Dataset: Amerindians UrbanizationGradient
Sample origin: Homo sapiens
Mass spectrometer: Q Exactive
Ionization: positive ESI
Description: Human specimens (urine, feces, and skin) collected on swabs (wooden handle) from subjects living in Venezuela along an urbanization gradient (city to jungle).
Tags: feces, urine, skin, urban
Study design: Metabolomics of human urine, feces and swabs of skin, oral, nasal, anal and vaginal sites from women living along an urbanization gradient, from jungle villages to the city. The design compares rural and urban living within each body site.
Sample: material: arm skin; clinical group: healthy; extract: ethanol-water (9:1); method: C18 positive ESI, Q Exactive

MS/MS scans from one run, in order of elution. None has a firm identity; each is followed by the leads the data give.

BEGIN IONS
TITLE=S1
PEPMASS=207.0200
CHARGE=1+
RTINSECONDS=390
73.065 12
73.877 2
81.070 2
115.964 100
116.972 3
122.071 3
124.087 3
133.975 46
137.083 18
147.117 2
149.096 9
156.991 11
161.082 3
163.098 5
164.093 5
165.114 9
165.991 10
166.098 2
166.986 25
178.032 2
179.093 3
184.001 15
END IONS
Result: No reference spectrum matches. No formula scored well.

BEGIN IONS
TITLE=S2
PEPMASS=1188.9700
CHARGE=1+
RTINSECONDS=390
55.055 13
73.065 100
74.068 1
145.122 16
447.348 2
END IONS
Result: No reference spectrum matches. No formula scored well. By mass alone: 73.065 C4H9O+, 55.055 C4H7+.

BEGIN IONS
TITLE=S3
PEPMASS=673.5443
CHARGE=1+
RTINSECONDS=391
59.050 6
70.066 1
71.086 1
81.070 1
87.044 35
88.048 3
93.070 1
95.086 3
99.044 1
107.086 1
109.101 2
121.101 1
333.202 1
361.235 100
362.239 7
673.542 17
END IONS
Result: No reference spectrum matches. No formula scored well. By mass alone: 87.044 C4H7O2+, 59.050 C3H7O+.
